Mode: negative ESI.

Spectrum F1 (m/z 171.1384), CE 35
59.0126:2[C2H3O2-] 61.9732:2 73.0284:2[C3H5O2- (loss of C7H14)] 85.1121:2 86.0236:3 91.0768:3[C4H11O2- (loss of C6H8)] 96.9592:21 109.0648:4[C7H9O- (loss of C3H10O)] 111.0807:8[C7H11O- (loss of C3H8O)] 127.0756:15[C7H11O2- (loss of C3H8)] 127.1118:8[C8H15O- (loss of C2H4O)] 153.0909:7 157.1052:2 171.1386:100[C10H19O2- (precursor)]
Result: Best ion formula, uncertain: C10H19O2-. The spectrum may be mixed. Eluted at 1449 s.

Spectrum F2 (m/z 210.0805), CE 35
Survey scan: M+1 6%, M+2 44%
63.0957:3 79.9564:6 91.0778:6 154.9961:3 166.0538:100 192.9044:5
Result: Candidate ion formulas, none certain: C7H16NO4S-, score 0.66. The first would be C7H17NO4S as [M-H]-. Under C7H16NO4S-: peaks explained: 166.0538 C5H12NO3S-, 91.0778 C4H11O2-. Eluted at 1434 s.

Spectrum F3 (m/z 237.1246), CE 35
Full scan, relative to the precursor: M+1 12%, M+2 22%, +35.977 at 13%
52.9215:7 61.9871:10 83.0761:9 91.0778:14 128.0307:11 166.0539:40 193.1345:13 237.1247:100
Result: Neutral losses: CO2 to 193.1345. Candidate ion formulas, none certain: C12H17N2O3-, score 0.82. Under C12H17N2O3-: assigned ions: 193.1345 C11H17N2O-, 91.0778 C4H11O2-. Eluted at 1430 s.

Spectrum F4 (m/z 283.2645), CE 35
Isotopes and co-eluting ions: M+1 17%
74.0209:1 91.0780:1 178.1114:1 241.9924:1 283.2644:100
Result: Best ion formula, uncertain: C18H35O2-. Eluted at 1410 s.

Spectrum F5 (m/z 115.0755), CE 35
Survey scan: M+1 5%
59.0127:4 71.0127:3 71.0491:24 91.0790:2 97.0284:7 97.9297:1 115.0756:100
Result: Neutral losses: C4H8 to 59.0127. Fragments with one fitting formula: 71.0127 C3H3O2-, 59.0127 C2H3O2-. Eluted at 1446 s.

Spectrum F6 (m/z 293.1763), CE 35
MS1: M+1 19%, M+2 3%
65.8954:3 71.0127:8[C3H3O2-] 127.0757:6[C7H11O2-] 128.8717:4 192.1153:7 193.1592:10[C13H21O-] 207.1387:7[C13H19O2- (loss of C4H6O2)] 220.1469:42 221.1545:100[C14H21O2- (loss of C3H4O2)] 235.1322:5 236.1055:70 238.0969:4
Result: [M-H]- of C17H26O4; a weak lead is CC(C)(C)C1=CC(O)(CCC(=O)O)C=C(C(C)(C)C)C1=O or something close to it. Eluted at 1444 s.
Ranked candidates for C17H26O4 [M-H]-: CC(C)(C)C1=CC(O)(CCC(=O)O)C=C(C(C)(C)C)C1=O, p=34%; 2-(3,5-ditert-butyl-4-hydroxyphenoxy)propanoic acid, CC(Oc1cc(C(C)(C)C)c(O)c(C(C)(C)C)c1)C(=O)O, p=10%; not listed, p=56%

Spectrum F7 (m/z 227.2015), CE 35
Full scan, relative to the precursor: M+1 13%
73.0284:6[C3H5O2-] 78.9310:2 91.0762:4[C4H11O2-] 94.0273:3 129.0540:3 227.2017:100[C14H27O2- (precursor)]
Result: Best ion formula, uncertain: C14H27O2-. A better scan would help confirm this. Eluted at 1445 s.

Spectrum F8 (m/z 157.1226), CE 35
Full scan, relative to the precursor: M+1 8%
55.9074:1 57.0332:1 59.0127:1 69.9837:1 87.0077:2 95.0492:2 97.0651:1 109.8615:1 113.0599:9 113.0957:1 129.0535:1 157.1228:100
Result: Candidate ion formulas, none certain: C9H17O2-, score 0.66. The first would be C9H18O2 as [M-H]-. Under C9H17O2-: assigned ions: 113.0599 C6H9O2-, 97.0651 C6H9O-, 95.0492 C6H7O-, 59.0127 C2H3O2-, 57.0332 C3H5O-. Eluted at 1454 s.

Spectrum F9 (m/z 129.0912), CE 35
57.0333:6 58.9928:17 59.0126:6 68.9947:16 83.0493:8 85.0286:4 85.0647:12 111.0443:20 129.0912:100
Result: Ion C7H13O2-, likely [M-H]- of C7H14O2; structure open. The spectrum may be mixed. Eluted at 1456 s.

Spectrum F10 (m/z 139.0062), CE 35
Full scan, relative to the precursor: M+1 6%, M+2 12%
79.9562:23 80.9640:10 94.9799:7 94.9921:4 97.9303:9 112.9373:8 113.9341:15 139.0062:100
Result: Likely inorganic or metal-containing ion. Eluted at 1454 s.

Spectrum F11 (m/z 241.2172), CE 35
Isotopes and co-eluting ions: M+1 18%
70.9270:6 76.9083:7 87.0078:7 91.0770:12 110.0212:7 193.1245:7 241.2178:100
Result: Best ion formula, uncertain: C15H29O2-. Eluted at 1428 s.

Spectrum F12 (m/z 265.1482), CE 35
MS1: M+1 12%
50.2300:9 50.3786:9 52.7481:8 71.3313:8 80.8649:10 85.5332:9 91.0763:12[C4H11O2-] 96.9592:100[HO4S-] 118.6747:11 209.4609:9 233.6738:9 265.1476:89[C12H25O4S- (precursor)]
Result: Best ion formula, uncertain: C12H25O4S-. Likely class: Organic sulfuric acids and derivatives. A better scan would help confirm this. Eluted at 1430 s.
Ranked candidates for C12H26O4S [M-H]-: Dodecyl sulfate, CCCCCCCCCCCCOS(=O)(=O)O, p=21%; not listed, p=79%

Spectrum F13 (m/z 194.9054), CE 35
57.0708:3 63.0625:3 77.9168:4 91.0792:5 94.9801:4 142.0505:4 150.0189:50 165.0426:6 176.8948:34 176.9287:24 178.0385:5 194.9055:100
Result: Likely inorganic or metal-containing ion. A better scan would help confirm this. Eluted at 1457 s.

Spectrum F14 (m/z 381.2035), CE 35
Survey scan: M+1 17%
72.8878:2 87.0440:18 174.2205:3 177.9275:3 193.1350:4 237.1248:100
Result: Fragments with one fitting formula: 87.0440 C4H7O2-. Candidate ion formulas, none certain: C19H29N2O6-, score 0.32. Eluted at 1447 s.

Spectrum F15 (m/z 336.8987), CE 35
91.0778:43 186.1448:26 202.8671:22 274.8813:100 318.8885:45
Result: Likely inorganic or metal-containing ion. Eluted at 1437 s.

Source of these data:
Organism: Mus musculus
Instrument: Thermo Q Exactive Orbitrap
Study design: Primary NK cells from human blood and mouse spleen were profiled by metabolomics either freshly isolated or after 3 days of IL-2/IL-15 culture. The design compares naive and cytokine-activated NK cells.
Treatment: IL-2 and IL-15 stimulation
Material: primary NK cells from spleen
Project: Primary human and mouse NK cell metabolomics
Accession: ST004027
